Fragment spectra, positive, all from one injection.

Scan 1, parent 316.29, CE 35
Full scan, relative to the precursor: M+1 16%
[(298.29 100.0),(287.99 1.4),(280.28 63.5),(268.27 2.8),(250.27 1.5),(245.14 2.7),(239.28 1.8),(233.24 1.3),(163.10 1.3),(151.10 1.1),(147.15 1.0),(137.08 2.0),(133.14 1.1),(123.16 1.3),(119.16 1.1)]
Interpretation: Best ion formula, uncertain: C18H38NO3+. This scan alone may not settle the call. tR 1831 s.

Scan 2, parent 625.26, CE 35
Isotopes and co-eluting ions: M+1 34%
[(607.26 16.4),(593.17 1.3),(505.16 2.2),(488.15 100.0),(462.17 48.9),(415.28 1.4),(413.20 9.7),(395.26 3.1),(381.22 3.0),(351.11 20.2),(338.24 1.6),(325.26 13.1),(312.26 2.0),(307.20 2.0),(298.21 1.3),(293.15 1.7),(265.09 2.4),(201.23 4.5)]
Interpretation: Best ion formula, uncertain: C36H37N2O8+. This scan alone may not settle the call. tR 1804 s.

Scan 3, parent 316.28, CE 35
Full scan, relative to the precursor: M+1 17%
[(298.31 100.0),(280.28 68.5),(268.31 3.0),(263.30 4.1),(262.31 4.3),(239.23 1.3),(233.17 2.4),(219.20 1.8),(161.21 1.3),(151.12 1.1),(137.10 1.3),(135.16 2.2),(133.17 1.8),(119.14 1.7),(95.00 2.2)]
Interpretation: Best ion formula, uncertain: C18H38NO3+. This scan alone may not settle the call. tR 1827 s.

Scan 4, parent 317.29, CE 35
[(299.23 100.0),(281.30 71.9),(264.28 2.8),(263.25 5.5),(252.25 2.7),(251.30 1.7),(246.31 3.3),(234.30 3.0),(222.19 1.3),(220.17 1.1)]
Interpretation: Best ion formula, uncertain: C18H38NO3+. The selected precursor is its M+1 isotope peak. tR 1820 s.

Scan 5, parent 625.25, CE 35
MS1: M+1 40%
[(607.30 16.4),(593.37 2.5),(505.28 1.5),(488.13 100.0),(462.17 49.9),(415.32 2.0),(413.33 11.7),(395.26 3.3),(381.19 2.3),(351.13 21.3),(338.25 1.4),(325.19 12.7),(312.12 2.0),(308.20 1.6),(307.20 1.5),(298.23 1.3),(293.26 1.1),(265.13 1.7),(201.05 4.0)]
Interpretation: [M+H]+ of C36H36N2O8; a weak lead is Grossamide or its isomer, COc1cc(C2Oc3c(OC)cc(C=CC(=O)NCCc4ccc(O)cc4)cc3C2C(=O)NCCc2ccc(O)cc2)ccc1O or something close to it. This scan alone may not settle the call. tR 1806 s.
Structure candidates for C36H36N2O8 [M+H]+, most likely first: Grossamide or its isomer, COc1cc(C2Oc3c(OC)cc(C=CC(=O)NCCc4ccc(O)cc4)cc3C2C(=O)NCCc2ccc(O)cc2)ccc1O: 0.27 | Heliotropamide, COc1cc(C=C2C(=O)N(CCc3ccc(O)cc3)C(c3ccc(O)c(OC)c3)C2C(=O)NCCc2ccc(O)cc2)ccc1O: 0.04 | COc1ccc(C2Oc3c(O)cc(C=CC(=O)NCCc4ccc(O)cc4)cc3C2C(=O)NCCc2ccc(O)cc2)cc1OC: 0.04 | COc1cc(O)cc(C2Oc3c(OC)cc(C=CC(=O)NCCc4ccc(O)cc4)cc3C2C(=O)NCCc2ccc(O)cc2)c1: 0.03 | other: 0.62

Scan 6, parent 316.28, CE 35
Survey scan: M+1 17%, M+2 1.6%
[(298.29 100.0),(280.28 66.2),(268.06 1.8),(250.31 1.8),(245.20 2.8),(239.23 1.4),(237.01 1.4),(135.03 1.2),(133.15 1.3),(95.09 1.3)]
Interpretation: Best ion formula, uncertain: C18H38NO3+. This scan alone may not settle the call. tR 1823 s.

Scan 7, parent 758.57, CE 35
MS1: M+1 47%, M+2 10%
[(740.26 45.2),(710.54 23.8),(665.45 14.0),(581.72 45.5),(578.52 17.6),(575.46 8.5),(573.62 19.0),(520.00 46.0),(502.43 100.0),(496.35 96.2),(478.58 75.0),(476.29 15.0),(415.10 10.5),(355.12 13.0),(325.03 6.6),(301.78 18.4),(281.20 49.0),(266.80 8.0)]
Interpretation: Best ion formula, uncertain: C42H81NO8P+. This scan alone may not settle the call. tR 1839 s.

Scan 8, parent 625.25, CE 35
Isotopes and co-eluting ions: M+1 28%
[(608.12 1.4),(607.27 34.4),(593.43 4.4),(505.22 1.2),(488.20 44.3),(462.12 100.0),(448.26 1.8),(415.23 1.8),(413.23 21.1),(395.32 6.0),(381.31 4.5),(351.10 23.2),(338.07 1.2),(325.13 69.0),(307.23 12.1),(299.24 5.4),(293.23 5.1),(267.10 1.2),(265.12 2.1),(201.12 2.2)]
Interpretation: [M+H]+ of C36H36N2O8; a weak lead is Grossamide or its isomer, COc1cc(C2Oc3c(OC)cc(C=CC(=O)NCCc4ccc(O)cc4)cc3C2C(=O)NCCc2ccc(O)cc2)ccc1O or something close to it. This scan alone may not settle the call. tR 1800 s.
Structure candidates for C36H36N2O8 [M+H]+, most likely first: Grossamide or its isomer, COc1cc(C2Oc3c(OC)cc(C=CC(=O)NCCc4ccc(O)cc4)cc3C2C(=O)NCCc2ccc(O)cc2)ccc1O: 0.27 | Heliotropamide, COc1cc(C=C2C(=O)N(CCc3ccc(O)cc3)C(c3ccc(O)c(OC)c3)C2C(=O)NCCc2ccc(O)cc2)ccc1O: 0.04 | COc1ccc(C2Oc3c(O)cc(C=CC(=O)NCCc4ccc(O)cc4)cc3C2C(=O)NCCc2ccc(O)cc2)cc1OC: 0.04 | COc1cc(O)cc(C2Oc3c(OC)cc(C=CC(=O)NCCc4ccc(O)cc4)cc3C2C(=O)NCCc2ccc(O)cc2)c1: 0.03 | other: 0.62

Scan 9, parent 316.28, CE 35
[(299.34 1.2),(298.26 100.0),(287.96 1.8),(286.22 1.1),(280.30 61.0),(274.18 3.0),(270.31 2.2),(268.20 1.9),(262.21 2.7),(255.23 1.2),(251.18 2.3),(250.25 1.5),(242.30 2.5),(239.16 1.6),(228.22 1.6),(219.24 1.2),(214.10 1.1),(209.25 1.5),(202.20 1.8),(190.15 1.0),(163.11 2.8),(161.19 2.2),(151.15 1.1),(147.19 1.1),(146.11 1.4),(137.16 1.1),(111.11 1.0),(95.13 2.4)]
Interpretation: Best ion formula, uncertain: C18H38NO3+. This scan alone may not settle the call. tR 1834 s.

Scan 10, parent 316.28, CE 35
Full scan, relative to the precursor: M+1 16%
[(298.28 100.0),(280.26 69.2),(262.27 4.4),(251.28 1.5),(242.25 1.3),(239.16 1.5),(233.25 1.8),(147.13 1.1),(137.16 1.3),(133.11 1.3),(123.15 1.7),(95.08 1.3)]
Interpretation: Best ion formula, uncertain: C18H38NO3+. tR 1819 s.

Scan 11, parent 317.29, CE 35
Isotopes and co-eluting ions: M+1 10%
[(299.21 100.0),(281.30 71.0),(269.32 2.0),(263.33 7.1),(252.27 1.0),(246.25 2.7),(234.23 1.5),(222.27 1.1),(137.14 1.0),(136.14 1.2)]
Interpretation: Best ion formula, uncertain: C18H38NO3+. The selected precursor is its M+1 isotope peak. tR 1823 s.

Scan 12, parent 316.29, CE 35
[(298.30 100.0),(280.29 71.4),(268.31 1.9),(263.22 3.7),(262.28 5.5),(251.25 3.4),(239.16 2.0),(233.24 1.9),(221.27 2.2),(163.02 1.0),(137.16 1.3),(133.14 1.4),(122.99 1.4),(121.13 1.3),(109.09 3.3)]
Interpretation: Ion formula C18H38NO3+; adduct and structure open. This scan alone may not settle the call. tR 1817 s.

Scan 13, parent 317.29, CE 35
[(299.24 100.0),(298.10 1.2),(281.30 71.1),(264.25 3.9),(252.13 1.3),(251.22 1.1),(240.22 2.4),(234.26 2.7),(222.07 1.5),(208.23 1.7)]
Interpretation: Best ion formula, uncertain: C18H38NO3+. The selected precursor is its M+1 isotope peak. tR 1825 s.

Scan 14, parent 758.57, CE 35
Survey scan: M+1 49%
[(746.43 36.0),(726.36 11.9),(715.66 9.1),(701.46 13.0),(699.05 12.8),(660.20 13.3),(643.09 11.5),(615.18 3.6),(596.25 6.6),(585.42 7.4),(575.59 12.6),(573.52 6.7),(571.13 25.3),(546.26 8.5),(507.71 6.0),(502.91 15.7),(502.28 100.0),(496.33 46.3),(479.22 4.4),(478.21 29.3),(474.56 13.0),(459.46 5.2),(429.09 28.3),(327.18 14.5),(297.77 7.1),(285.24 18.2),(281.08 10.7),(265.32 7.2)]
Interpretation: Best ion formula, uncertain: C42H81NO8P+. tR 1823 s.

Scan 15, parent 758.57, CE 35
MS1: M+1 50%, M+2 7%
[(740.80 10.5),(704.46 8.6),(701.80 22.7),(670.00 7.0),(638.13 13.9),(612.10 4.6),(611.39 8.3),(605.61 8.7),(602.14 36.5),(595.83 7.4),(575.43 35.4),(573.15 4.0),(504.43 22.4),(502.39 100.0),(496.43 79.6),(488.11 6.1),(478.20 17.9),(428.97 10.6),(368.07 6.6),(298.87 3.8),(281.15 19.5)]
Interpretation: Best ion formula, uncertain: C42H81NO8P+. This scan alone may not settle the call. tR 1833 s.

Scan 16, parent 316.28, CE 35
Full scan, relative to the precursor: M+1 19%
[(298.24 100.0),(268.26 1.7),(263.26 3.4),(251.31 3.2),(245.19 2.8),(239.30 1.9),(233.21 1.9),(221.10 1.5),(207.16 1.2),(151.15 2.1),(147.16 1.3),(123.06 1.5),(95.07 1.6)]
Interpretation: Ion formula C18H38NO3+; adduct and structure open. This scan alone may not settle the call. tR 1817 s.

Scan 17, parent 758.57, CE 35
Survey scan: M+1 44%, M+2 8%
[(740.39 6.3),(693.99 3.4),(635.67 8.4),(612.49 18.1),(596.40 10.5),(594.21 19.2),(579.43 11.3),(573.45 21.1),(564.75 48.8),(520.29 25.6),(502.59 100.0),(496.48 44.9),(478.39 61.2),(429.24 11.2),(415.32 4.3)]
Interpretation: Best ion formula, uncertain: C42H81NO8P+. This scan alone may not settle the call. tR 1837 s.

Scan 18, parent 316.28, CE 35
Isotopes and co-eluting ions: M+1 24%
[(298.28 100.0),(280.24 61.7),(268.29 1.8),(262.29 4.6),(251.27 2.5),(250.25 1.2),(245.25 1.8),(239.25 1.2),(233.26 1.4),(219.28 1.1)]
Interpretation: Best ion formula, uncertain: C18H38NO3+. This scan alone may not settle the call. tR 1829 s.

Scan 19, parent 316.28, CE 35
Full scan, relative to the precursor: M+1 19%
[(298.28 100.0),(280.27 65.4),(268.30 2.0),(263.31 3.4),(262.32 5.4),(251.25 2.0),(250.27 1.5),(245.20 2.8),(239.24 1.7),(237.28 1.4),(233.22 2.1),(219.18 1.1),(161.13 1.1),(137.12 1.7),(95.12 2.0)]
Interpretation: Best ion formula, uncertain: C18H38NO3+. This scan alone may not settle the call. tR 1825 s.

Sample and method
Listed for the study as a whole: Solanum lycopersicum, Solanum peruvianum, Solanum pennellii, Solanum galapagense
MS platform: LTQ-FT (Thermo Fisher Scientific)
Sample metadata: organism: Solanum peruvianum; cultivar: LA3858; tissue: fruit
Dataset: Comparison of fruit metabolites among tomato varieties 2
